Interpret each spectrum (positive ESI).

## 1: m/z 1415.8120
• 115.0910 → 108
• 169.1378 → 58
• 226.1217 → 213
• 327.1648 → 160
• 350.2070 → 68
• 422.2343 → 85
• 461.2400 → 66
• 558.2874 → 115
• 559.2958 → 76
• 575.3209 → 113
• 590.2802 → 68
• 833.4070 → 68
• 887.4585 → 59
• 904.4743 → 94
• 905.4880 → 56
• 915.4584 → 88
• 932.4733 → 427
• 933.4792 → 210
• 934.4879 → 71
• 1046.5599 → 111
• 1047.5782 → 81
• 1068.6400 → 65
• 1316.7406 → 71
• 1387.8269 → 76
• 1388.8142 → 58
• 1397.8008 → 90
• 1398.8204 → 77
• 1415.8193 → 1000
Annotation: Losses from the precursor: H2O to 1397.8008, HCN to 1388.8142, CO to 1387.8269. No confident formula. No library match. It comes off at 320 s.

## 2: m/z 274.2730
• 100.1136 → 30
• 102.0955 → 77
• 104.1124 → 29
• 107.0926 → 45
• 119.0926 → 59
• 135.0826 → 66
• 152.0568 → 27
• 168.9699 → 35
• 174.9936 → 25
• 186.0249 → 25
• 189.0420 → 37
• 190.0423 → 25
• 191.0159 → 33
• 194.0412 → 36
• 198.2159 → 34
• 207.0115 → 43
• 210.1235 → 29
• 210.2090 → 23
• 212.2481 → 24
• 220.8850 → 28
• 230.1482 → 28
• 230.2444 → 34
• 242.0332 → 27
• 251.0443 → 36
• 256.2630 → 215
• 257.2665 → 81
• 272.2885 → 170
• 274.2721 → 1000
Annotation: Best ion formula, uncertain: C16H36NO2+. It comes off at 322 s.

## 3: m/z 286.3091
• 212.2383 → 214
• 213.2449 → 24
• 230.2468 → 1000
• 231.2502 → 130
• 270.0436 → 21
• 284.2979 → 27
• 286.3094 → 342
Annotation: Ion C18H40NO+, likely [M+H]+ of C18H39NO; structure open. It comes off at 329 s.
Peaks: 212.2383 C14H30N+ (C4H10O lost); 230.2468 C14H32NO+ (C4H8 lost); 286.3094 C18H40NO+ (precursor)

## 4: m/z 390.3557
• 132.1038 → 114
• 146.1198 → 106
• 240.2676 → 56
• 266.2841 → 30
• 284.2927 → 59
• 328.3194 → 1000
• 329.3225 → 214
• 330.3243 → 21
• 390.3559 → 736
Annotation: Ion C22H48NO4+, likely [M+H]+ of C22H47NO4; structure open. A better scan would help confirm this. It comes off at 334 s.
Candidates for C22H47NO4 [M+H]+, with the chance of each: CCCCCCCCCCCCCCN(CCOCCO)CCOCCO (0.43); none of these (0.57)
Peaks: 240.2676 C16H34N+ (C6H14O4 lost); 328.3194 C20H42NO2+ (C2H6O2 lost); 390.3559 C22H48NO4+ (precursor)

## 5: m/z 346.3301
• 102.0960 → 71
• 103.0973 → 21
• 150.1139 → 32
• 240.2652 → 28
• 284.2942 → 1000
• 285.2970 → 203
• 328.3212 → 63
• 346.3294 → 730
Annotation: Tentatively 2-[2-(2-hydroxyethoxy)ethyl-tetradecylamino]ethanol, CCCCCCCCCCCCCCN(CCO)CCOCCO or a related isomer (C20H43NO3, [M+H]+). Class: Organonitrogen compounds. It comes off at 334 s.
Candidates for C20H43NO3 [M+H]+, with the chance of each: 2-[2-(2-hydroxyethoxy)ethyl-tetradecylamino]ethanol, CCCCCCCCCCCCCCN(CCO)CCOCCO (0.63); none of these (0.37)
Peaks: 284.2942 C18H38NO+ (C2H6O2 lost); 328.3212 C20H42NO2+ (H2O lost); 346.3294 C20H44NO3+ (precursor)

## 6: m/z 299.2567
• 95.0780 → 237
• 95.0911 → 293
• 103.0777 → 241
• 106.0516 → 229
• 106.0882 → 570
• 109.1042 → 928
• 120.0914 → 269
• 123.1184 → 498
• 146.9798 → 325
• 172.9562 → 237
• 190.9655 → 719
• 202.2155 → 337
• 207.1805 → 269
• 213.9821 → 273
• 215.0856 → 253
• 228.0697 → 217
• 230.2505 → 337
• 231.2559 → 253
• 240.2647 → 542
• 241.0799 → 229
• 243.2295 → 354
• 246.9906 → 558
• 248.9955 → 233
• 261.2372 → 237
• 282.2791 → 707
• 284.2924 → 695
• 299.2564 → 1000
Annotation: Best ion formula, uncertain: C18H35O3+. The call may need more than this one scan. Much of the strong signal is not assigned to this ion. It comes off at 335 s.

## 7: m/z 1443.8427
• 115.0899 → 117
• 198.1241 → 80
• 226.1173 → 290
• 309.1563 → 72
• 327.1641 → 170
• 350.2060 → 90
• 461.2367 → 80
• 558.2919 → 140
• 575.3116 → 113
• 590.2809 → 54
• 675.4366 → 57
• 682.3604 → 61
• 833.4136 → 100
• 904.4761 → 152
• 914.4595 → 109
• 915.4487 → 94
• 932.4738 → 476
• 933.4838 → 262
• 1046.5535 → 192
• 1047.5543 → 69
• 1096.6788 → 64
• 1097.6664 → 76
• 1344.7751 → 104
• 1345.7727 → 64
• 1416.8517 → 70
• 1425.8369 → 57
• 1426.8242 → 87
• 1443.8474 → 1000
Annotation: Tentatively Lyngbyacyclamide A, CCCCCCCC1CC(=O)NC(C(C)C)C(=O)NC(C(O)C(C)C)C(=O)NC(CCO)C(=O)NC(CC(C)C)C(=O)NC(CCC(N)=O)C(=O)N(C)C(C(C)CC)C(=O)NC(C(O)C(N)=O)C(=O)NC(C(C)O)C(=O)N2CCCC2C(=O)NC(Cc2ccccc2)C(=O)NC(C(C)O)C(=O)N1 or a related isomer (C69H114N14O19, [M+H]+). It comes off at 341 s.
Peaks: 198.1241 C9H16N3O2+; 1416.8517 C68H114N13O19+ (HCN lost); 1425.8369 C69H113N14O18+ (H2O lost); 1426.8242 C69H112N13O19+ (NH3 lost); 1443.8474 C69H115N14O19+ (precursor)

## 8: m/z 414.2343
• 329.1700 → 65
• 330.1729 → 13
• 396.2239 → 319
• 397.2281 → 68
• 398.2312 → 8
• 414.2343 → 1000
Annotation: Ion C21H33N3NaO4+, likely [M+Na]+ of C21H33N3O4; structure open. Class: Benzene and substituted derivatives. Another ion of the same compound would help confirm this. It comes off at 343 s.
Peaks: 396.2239 C21H31N3NaO3+ (H2O lost); 414.2343 C21H33N3NaO4+ (precursor)

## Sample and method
Sample origin: Bacillus subtilis
Mass spectrometer: maXis
Strain: EA-CB0015
Genotype: morphotype T
Dataset: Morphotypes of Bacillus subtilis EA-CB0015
